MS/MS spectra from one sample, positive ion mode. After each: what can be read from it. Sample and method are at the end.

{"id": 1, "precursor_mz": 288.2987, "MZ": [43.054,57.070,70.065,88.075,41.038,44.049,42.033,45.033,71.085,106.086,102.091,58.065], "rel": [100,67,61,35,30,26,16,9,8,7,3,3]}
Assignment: Fragments with one fitting formula: 88.075 C4H10NO+, 71.085 C5H11+, 70.065 C4H8N+, 57.070 C4H9+, 45.033 C2H5O+, 44.049 C2H6N+, 43.054 C3H7+, 42.033 C2H4N+, 41.038 C3H5+. Often a marker: 70.065 (proline immonium); isomers are possible. Formula: undetermined. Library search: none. Observed at 100 s.

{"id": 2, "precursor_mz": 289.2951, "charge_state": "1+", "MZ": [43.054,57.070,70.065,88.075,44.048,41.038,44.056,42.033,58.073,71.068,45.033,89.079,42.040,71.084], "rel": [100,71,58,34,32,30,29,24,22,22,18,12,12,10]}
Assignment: Fragments with one fitting formula: 88.075 C4H10NO+, 70.065 C4H8N+, 57.070 C4H9+, 45.033 C2H5O+, 44.048 C2H6N+, 43.054 C3H7+, 42.033 C2H4N+, 41.038 C3H5+. Often a marker: 70.065 (proline immonium); isomers are possible. Formula: undetermined. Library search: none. Observed at 100 s.

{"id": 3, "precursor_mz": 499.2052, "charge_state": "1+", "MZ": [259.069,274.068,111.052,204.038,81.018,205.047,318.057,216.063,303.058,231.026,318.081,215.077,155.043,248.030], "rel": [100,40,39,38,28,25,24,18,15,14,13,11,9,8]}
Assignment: C24H32N2NaO8+; most likely C24H32N2O8 as [M+Na]+. No structure assigned. This ion alone may not settle the call. (p = 0.81). Observed at 105 s.
Peak assignments: 318.081 = C13H15N2NaO6+• | 318.057 = C13H13NNaO7+ (loss of C11H19NO) | 303.058 = C12H12N2NaO6+ (loss of C12H20O2) | 274.068 = C12H13NNaO5+ | 259.069 = C11H12N2NaO4+ | 248.030 = C13H7NNaO3+ | 231.026 = C10H8NaO5+ | 216.063 = C10H11NNaO3+ | 205.047 = C9H10NaO4+ | 155.043 = C4H8N2NaO3+ | 111.052 = C3H8N2NaO+ | 81.018 = CH5O4+

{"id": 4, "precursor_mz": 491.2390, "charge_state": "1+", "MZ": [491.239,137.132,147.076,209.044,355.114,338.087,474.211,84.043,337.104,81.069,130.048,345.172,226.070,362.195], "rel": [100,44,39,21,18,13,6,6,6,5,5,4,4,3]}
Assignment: Tentative composition C25H35N2O8+. Class: Carboxylic acids and derivatives. (p = 0.89). Observed at 105 s.
Peak assignments: 491.239 = C25H35N2O8+ precursor | 474.211 = C25H32NO8+ (loss of NH3) | 362.195 = C20H28NO5+ (loss of C5H7NO3) | 355.114 = C15H19N2O8+ (loss of C10H16) | 338.087 = C15H16NO8+ (loss of C10H19N) | 337.104 = C15H17N2O7+ (loss of C10H18O) | 226.070 = C10H12NO5+ | 209.044 = C10H9O5+ | 147.076 = C5H11N2O3+ | 137.132 = C10H17+ | 84.043 = C4H6NO+ | 81.069 = C6H9+

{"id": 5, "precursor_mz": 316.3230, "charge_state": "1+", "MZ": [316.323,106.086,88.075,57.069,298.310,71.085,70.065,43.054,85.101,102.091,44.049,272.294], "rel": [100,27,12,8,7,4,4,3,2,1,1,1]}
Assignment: Fragments with one fitting formula: 106.086 C4H12NO2+, 88.075 C4H10NO+, 85.101 C6H13+, 71.085 C5H11+, 70.065 C4H8N+, 57.069 C4H9+, 43.054 C3H7+. Formula: undetermined. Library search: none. Observed at 107 s.

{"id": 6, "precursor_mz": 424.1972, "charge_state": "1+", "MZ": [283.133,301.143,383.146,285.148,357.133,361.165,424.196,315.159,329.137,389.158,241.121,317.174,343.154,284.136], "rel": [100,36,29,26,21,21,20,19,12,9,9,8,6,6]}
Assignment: Likely metal adduct ion. (p = 0.78). Observed at 109 s.

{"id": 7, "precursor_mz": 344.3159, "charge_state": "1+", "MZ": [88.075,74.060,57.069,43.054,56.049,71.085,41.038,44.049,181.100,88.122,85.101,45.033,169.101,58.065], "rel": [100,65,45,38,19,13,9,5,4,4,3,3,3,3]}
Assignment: C20H42NO3+; most likely C20H41NO3 as [M+H]+. No structure assigned. (p = 0.83). Observed at 110 s.
Peak assignments: 88.075 = C4H10NO+ | 74.060 = C3H8NO+ | 71.085 = C5H11+ | 57.069 = C4H9+ | 56.049 = C3H6N+ | 44.049 = C2H6N+ | 43.054 = C3H7+ | 41.038 = C3H5+

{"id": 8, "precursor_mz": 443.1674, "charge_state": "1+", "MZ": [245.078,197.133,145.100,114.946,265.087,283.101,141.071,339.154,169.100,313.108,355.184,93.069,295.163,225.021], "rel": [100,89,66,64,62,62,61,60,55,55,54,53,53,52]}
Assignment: Tentative composition C22H28NaO8+. This scan alone may not settle the call. (p = 0.75). Observed at 112 s.
Peak assignments: 339.154 = C19H24NaO4+ (loss of C3H4O4) | 313.108 = C18H17O5+ (loss of C4H11NaO3) | 245.078 = C12H14NaO4+ (loss of C10H14O4) | 197.133 = C15H17+ | 169.100 = C13H13+ | 145.100 = C11H13+ | 93.069 = C7H9+

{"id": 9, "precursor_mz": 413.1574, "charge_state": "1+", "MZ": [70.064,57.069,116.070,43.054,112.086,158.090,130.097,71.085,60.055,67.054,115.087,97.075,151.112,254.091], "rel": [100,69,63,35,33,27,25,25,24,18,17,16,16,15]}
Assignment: Fragments with one fitting formula: 151.112 C10H15O+, 116.070 C5H10NO2+, 115.087 C5H11N2O+, 97.075 C5H9N2+, 71.085 C5H11+, 70.064 C4H8N+, 67.054 C5H7+, 57.069 C4H9+, 43.054 C3H7+. Often a marker: 70.064 (proline immonium); isomers are possible. Formula: undetermined. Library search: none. Observed at 114 s.

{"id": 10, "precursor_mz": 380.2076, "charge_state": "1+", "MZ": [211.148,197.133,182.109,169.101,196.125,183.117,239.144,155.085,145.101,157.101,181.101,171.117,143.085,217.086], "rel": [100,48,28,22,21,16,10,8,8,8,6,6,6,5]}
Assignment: Tentative composition C20H30NO6+. (p = 0.56). Observed at 115 s.
Peak assignments: 239.144 = C17H19O+ (loss of C3H11NO5) | 217.086 = C13H13O3+ (loss of C7H17NO3) | 211.148 = C16H19+ (loss of C4H11NO6) | 197.133 = C15H17+ (loss of C5H13NO6) | 196.125 = C15H16+• | 183.117 = C14H15+ (loss of C6H15NO6) | 182.109 = C14H14+• | 181.101 = C14H13+ (loss of C6H17NO6) | 171.117 = C13H15+ | 169.101 = C13H13+ | 157.101 = C12H13+ | 155.085 = C12H11+ | 145.101 = C11H13+ | 143.085 = C11H11+

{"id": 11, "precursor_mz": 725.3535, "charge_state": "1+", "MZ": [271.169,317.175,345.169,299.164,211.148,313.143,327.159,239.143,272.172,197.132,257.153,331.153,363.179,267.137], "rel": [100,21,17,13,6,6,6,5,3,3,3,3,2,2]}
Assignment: Tentative composition C40H53O12+. (p = 0.65). Observed at 116 s.
Chance of each structure for C20H26O6 [2M+H]+: gibberellin A25, C=C1CC23CC1CCC2C1(C(=O)O)CCCC(C)(C(=O)O)C1C3C(=O)O (0.30) | C=C1CC23CC1CCC2C12CC(OC)C(O)C(C)(C(=O)O1)C2C3C(=O)O (0.06) | C=CC1(C)CCC2C(C)(C)C3C=C(CC(=O)OC)C2(OC3=O)C1C(=O)O (0.05) | gibberellin A34 methyl ester, C=C1CC23CC1CCC2C12CC(O)C(O)C(C)(C(=O)O1)C2C3C(=O)OC (0.03) | something else (0.56)
Peak assignments: 345.169 = C20H25O5+ | 327.159 = C20H23O4+ | 317.175 = C19H25O4+ | 313.143 = C19H21O4+ | 299.164 = C19H23O3+ | 271.169 = C18H23O2+ | 239.143 = C17H19O+ | 211.148 = C16H19+

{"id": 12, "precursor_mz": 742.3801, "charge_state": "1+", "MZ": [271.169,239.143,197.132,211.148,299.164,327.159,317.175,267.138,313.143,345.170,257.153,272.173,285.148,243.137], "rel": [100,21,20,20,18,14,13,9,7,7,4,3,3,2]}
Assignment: Tentative composition C40H56NO12+. This ion alone may not settle the call. (p = 0.67). Observed at 116 s.
Peak assignments: 345.170 = C20H25O5+ | 327.159 = C20H23O4+ | 317.175 = C19H25O4+ | 313.143 = C19H21O4+ | 299.164 = C19H23O3+ | 271.169 = C18H23O2+ | 267.138 = C18H19O2+ | 257.153 = C17H21O2+ | 239.143 = C17H19O+ | 211.148 = C16H19+ | 197.132 = C15H17+

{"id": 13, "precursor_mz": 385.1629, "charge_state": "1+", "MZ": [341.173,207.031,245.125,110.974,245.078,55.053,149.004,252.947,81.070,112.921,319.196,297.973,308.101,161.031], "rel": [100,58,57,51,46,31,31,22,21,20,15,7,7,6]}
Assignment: Tentative composition C20H26NaO6+. Some main peaks are unassigned, so the spectrum may be mixed. Observed at 118 s.

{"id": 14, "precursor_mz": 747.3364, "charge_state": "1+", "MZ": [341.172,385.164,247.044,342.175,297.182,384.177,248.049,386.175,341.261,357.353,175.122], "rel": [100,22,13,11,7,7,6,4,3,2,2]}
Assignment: Tentative composition C40H52NaO12+. This ion alone may not settle the call. (p = 0.80). Observed at 119 s.
Peak assignments: 385.164 = C22H25O6+ | 247.044 = C9H11O8+

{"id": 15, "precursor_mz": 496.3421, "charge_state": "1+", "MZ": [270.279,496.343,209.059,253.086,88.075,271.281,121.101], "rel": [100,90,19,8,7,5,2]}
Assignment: Tentative composition C31H46NO4+. This scan alone may not settle the call. (p = 0.82). Observed at 121 s.
Peak assignments: 496.343 = C31H46NO4+ precursor | 270.279 = C17H36NO+ | 253.086 = C16H13O3+ | 209.059 = C14H9O2+ | 88.075 = C4H10NO+

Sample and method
Organism: Thapsia garganica
Preparation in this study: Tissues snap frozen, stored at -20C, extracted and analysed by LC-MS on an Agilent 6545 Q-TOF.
Dataset: Thapsia Chemical Defense
Accession: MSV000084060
